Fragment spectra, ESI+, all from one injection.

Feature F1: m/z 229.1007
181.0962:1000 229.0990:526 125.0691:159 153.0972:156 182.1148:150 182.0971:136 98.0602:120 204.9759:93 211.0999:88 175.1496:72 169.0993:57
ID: C10H17N2O2S+; most likely C10H16N2O2S as [M+H]+. No structure assigned. This scan alone may not settle the call. Confidence 0.92. Retention time: 129 s.
Chance of each structure for C10H16N2O2S [M+H]+: cyclo(methionylpropyl), CSCCC1NC(=O)C2CCCN2C1=O 0.31 | not listed 0.69
Peaks: m/z 98.0602 C5H8NO+ | m/z 125.0691 C6H9N2O+ | m/z 181.0962 C9H13N2O2+ (CH4S lost) | m/z 229.0990 C10H17N2O2S+ (precursor)

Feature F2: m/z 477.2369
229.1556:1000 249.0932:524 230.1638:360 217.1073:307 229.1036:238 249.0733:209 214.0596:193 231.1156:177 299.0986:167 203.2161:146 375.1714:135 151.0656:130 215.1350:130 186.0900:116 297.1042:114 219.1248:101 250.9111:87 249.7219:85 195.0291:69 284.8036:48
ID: C20H37N4O7S+; most likely C20H36N4O7S as [M+H]+. No structure assigned. Likely class: Polypeptides. This scan alone may not settle the call. Confidence 0.84. Retention time: 122 s.
Chance of each structure for C20H36N4O7S [M+H]+: CCC(C)C(NC(=O)C1CCCN1C(=O)C(CCS(C)=O)NC(=O)C(N)C(C)O)C(=O)O (in silico) 0.07 | CC(C)CC(NC(=O)C1CCCN1C(=O)C(CCS(C)=O)NC(=O)C(N)C(C)O)C(=O)O (in silico) 0.03 | not listed 0.90
Peaks: m/z 186.0900 C12H12NO+ | m/z 214.0596 C11H8N3O2+ | m/z 230.1638 C14H20N3+ | m/z 297.1042 C13H17N2O6+ | m/z 375.1714 C15H27N4O5S+

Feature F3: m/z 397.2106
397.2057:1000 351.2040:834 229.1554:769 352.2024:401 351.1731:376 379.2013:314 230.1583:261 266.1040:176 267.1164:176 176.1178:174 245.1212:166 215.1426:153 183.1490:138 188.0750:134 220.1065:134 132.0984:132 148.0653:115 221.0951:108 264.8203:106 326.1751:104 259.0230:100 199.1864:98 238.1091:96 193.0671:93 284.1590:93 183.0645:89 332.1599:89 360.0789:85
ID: Precursor loses H2O to 379.2013, CH2O2 to 351.2040. Retention time: 150 s.

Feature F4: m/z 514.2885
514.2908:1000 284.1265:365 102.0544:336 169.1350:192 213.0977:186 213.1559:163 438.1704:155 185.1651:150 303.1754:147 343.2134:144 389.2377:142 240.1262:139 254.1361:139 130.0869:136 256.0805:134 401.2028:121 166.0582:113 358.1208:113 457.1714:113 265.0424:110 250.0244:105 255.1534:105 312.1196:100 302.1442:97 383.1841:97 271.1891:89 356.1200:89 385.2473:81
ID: Tentative composition C23H40N5O8+. This scan alone may not settle the call. Confidence 0.69. Retention time: 145 s.
Peaks: m/z 102.0544 C4H8NO2+ | m/z 130.0869 C6H12NO2+ | m/z 169.1350 C9H17N2O+ | m/z 185.1651 C10H21N2O+ | m/z 240.1262 C13H14N5+ | m/z 255.1534 C9H23N2O6+ | m/z 284.1265 C12H18N3O5+ | m/z 302.1442 C11H20N5O5+ | m/z 312.1196 C13H18N3O6+ | m/z 356.1200 C13H18N5O7+ | m/z 358.1208 C14H20N3O8+ | m/z 389.2377 C17H33N4O6+ | m/z 514.2908 C23H40N5O8+ (precursor)

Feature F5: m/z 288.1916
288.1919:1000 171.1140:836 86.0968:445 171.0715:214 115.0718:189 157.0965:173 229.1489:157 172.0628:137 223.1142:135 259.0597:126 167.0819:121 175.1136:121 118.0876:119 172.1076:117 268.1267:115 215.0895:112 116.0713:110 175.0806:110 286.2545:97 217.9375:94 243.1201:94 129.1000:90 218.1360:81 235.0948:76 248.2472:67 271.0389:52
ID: Composition C13H26N3O4+; not identified further. This scan alone may not settle the call. Retention time: 133 s.

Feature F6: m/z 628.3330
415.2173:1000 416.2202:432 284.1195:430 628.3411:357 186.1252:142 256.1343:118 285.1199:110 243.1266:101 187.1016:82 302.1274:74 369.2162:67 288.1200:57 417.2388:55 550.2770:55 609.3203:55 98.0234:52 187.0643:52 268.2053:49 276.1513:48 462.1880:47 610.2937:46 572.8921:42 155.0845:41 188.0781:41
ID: C27H46N7O10+; most likely C27H45N7O10 as [M+H]+. No structure assigned. This scan alone may not settle the call. Confidence 0.84. Retention time: 151 s.
Peaks: m/z 98.0234 C4H4NO2+ | m/z 155.0845 C12H11+ | m/z 188.0781 C5H10N5O3+ | m/z 243.1266 C13H15N4O+ | m/z 268.2053 C19H26N+ | m/z 276.1513 C18H18N3+

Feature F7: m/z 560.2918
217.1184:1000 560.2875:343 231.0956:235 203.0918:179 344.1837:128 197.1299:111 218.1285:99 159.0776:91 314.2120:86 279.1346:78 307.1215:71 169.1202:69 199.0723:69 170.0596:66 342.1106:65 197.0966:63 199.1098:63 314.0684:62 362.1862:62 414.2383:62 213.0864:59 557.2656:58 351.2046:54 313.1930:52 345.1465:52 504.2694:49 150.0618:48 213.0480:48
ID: C24H42N5O10+; most likely C24H41N5O10 as [M+H]+. No structure assigned. This scan alone may not settle the call. Confidence 0.92. Retention time: 139 s.
Chance of each structure for C24H41N5O10 [M+H]+: CCC(C)C(NC(=O)C(CCC(=O)O)NC(=O)C(N)C(C)O)C(=O)N1CCCC1C(=O)NC(C(=O)O)C(C)O (in silico) 0.11 | CC(C)CC(NC(=O)C(CCC(=O)O)NC(=O)C(N)C(C)O)C(=O)N1CCCC1C(=O)NC(C(=O)O)C(C)O (in silico) 0.07 | not listed 0.82
Peaks: m/z 159.0776 C6H11N2O3+ | m/z 170.0596 C11H8NO+ | m/z 197.0966 C14H13O+ | m/z 199.0723 C8H11N2O4+ | m/z 213.0864 C9H13N2O4+ | m/z 217.1184 C9H17N2O4+ | m/z 218.1285 C12H16N3O+ | m/z 313.1930 C12H29N2O7+ | m/z 314.2120 C20H28NO2+ | m/z 342.1106 C10H20N3O10+ | m/z 344.1837 C15H26N3O6+ | m/z 345.1465 C11H25N2O10+ | m/z 362.1862 C10H28N5O9+ | m/z 504.2694 C21H38N5O9+ (C3H4O lost) | m/z 560.2875 C24H42N5O10+ (precursor)

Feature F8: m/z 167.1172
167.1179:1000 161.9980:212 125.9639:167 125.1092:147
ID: Tentative composition C9H15N2O+. This scan alone may not settle the call. Retention time: 125 s.

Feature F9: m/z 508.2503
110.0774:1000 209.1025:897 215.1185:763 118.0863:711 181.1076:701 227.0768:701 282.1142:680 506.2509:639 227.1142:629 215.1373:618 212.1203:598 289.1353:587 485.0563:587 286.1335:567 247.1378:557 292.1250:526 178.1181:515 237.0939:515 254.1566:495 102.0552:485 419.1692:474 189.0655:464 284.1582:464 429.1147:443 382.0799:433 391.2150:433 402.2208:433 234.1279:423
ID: Low-mass fragments fit 118.0863 C5H12NO2+, 102.0552 C4H8NO2+. Retention time: 128 s.

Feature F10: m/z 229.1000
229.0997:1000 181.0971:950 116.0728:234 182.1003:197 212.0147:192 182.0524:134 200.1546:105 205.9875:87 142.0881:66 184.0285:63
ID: C10H17N2O2S+; most likely C10H16N2O2S as [M+H]+. No structure assigned. This scan alone may not settle the call. Confidence 0.90. Retention time: 126 s.
Chance of each structure for C10H16N2O2S [M+H]+: cyclo(methionylpropyl), CSCCC1NC(=O)C2CCCN2C1=O 0.21 | CSCCc1ncc(C(C)C)n(O)c1=O 0.04 | not listed 0.75
Peaks: m/z 181.0971 C9H13N2O2+ (CH4S lost) | m/z 229.0997 C10H17N2O2S+ (precursor)

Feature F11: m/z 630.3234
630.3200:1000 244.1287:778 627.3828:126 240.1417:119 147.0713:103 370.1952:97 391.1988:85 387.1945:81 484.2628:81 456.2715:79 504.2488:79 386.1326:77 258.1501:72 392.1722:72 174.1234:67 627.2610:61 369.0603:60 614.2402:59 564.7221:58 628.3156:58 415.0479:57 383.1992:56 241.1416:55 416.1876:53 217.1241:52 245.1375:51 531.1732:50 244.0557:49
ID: C30H44N7O8+; most likely C30H43N7O8 as [M+H]+. No structure assigned. This scan alone may not settle the call. Confidence 0.71. Retention time: 142 s.
Peaks: m/z 174.1234 C7H16N3O2+ | m/z 217.1241 C14H17O2+ | m/z 369.0603 C19H13O8+

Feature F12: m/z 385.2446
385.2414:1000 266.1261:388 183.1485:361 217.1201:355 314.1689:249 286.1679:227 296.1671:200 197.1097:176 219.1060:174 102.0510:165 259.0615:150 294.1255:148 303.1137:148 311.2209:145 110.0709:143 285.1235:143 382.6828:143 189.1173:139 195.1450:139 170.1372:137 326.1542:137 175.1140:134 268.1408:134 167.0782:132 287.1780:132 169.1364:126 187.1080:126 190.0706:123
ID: C18H33N4O5+; most likely C18H32N4O5 as [M+H]+. No structure assigned. Likely class: Polypeptides. This scan alone may not settle the call. Confidence 0.91. Retention time: 129 s.
Peaks: m/z 110.0709 C5H8N3+ | m/z 183.1485 C10H19N2O+ | m/z 187.1080 C8H15N2O3+ | m/z 190.0706 C7H12NO5+ | m/z 195.1450 C6H19N4O3+ | m/z 217.1201 C9H17N2O4+ | m/z 219.1060 C7H15N4O4+ | m/z 287.1780 C17H23N2O2+ (CH10N2O3 lost) | m/z 314.1689 C14H24N3O5+ (C4H9N lost) | m/z 385.2414 C18H33N4O5+ (precursor)

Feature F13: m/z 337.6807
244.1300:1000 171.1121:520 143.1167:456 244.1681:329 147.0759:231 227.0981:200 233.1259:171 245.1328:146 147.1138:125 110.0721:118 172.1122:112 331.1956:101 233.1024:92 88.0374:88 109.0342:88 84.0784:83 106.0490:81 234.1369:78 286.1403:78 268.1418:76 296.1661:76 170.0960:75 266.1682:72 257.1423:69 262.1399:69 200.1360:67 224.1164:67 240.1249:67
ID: Low-mass fragments fit 106.0490 C3H8NO3+, 88.0374 C3H6NO2+. Retention time: 137 s.

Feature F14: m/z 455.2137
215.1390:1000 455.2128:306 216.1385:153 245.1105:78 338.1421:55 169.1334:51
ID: C20H31N4O8+; most likely C20H30N4O8 as [M+H]+. No structure assigned. This scan alone may not settle the call. Confidence 0.85. Retention time: 130 s.
Chance of each structure for C20H30N4O8 [M+H]+: CC(C)C(NC(=O)C1CCCN1C(=O)C(CCC(=O)O)NC(=O)C1CCC(=O)N1)C(=O)O (in silico) 0.13 | not listed 0.87
Peaks: m/z 169.1334 C9H17N2O+ | m/z 215.1390 C10H19N2O3+ | m/z 216.1385 C14H18NO+ | m/z 455.2128 C20H31N4O8+ (precursor)

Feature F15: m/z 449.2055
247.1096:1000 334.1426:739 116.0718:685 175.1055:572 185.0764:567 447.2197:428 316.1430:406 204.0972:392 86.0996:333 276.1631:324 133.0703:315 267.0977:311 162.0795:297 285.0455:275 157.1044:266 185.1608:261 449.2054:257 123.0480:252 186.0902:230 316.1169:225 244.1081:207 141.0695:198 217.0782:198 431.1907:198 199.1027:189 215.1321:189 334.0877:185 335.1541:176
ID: [M+H]+ of C18H32N4O7S; a weak lead is CSCCC(NC(=O)C(NC(=O)C(N)C(C)O)C(C)O)C(=O)N1CCCC1C(=O)O or something close to it. Likely class: Carboxylic acids and derivatives. This scan alone may not settle the call. Confidence 0.51. Retention time: 124 s.
Chance of each structure for C18H32N4O7S [M+H]+: CSCCC(NC(=O)C(NC(=O)C(N)C(C)O)C(C)O)C(=O)N1CCCC1C(=O)O 0.39 | not listed 0.61
Peaks: m/z 116.0718 C5H10NO2+ | m/z 123.0480 C4H11O2S+ | m/z 141.0695 C11H9+ | m/z 157.1044 C9H17S+ | m/z 175.1055 C7H15N2O3+ | m/z 185.0764 C4H13N2O6+ | m/z 186.0902 C12H12NO+ | m/z 204.0972 C7H14N3O4+ | m/z 215.1321 C9H19N4S+ | m/z 244.1081 C13H14N3O2+ | m/z 247.1096 C10H19N2O3S+ | m/z 276.1631 C13H26NO3S+ | m/z 316.1430 C11H26NO7S+ | m/z 431.1907 C18H31N4O6S+ (H2O lost) | m/z 449.2054 C18H33N4O7S+ (precursor)

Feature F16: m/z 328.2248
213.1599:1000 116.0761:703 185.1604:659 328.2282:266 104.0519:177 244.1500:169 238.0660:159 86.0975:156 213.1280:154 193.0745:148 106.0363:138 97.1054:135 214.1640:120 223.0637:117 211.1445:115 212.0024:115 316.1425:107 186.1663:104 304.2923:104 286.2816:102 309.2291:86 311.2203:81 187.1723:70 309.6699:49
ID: Tentative composition C16H30N3O4+. This scan alone may not settle the call. Retention time: 132 s.

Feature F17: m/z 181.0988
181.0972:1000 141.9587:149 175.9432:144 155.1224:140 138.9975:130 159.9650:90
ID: Tentative composition C9H13N2O2+. This scan alone may not settle the call. Retention time: 135 s.

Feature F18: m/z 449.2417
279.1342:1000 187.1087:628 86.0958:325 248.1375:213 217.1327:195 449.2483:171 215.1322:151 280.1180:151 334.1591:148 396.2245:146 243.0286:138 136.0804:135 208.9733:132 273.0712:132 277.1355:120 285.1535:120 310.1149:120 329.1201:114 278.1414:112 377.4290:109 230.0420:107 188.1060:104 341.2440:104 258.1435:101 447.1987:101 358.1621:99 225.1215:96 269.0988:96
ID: C22H33N4O6+; most likely C22H32N4O6 as [M+H]+. No structure assigned. This scan alone may not settle the call. Confidence 0.77. Retention time: 139 s.
Peaks: m/z 86.0958 C5H12N+ | m/z 187.1087 C8H15N2O3+ | m/z 188.1060 C12H14NO+ | m/z 217.1327 C13H17N2O+ | m/z 248.1375 C13H18N3O2+ | m/z 258.1435 C11H20N3O4+ | m/z 269.0988 C13H17O6+ | m/z 278.1414 C15H20NO4+ | m/z 279.1342 C14H19N2O4+ | m/z 280.1180 C14H18NO5+ | m/z 285.1535 C12H21N4O4+ | m/z 358.1621 C20H24NO5+ (C2H9N3O lost)

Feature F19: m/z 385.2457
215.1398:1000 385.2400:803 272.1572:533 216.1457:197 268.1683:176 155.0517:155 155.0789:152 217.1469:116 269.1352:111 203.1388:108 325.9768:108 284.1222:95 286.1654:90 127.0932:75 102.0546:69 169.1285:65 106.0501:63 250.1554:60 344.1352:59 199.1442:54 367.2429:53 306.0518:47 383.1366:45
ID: C18H33N4O5+; most likely C18H32N4O5 as [M+H]+. No structure assigned. Likely class: Polypeptides. This scan alone may not settle the call. Confidence 0.81. Retention time: 148 s.
Peaks: m/z 102.0546 C4H8NO2+ | m/z 106.0501 C3H8NO3+ | m/z 199.1442 C10H19N2O2+ | m/z 203.1388 C9H19N2O3+ | m/z 215.1398 C10H19N2O3+ | m/z 250.1554 C13H20N3O2+ | m/z 269.1352 C14H21O5+ | m/z 272.1572 C12H22N3O4+ | m/z 284.1222 C12H18N3O5+ | m/z 286.1654 C14H24NO5+ (C4H9N3 lost) | m/z 385.2400 C18H33N4O5+ (precursor)

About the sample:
MS platform: maXis
Run type: blank
Dataset: Staphylococcus healthy skin isolates
MassIVE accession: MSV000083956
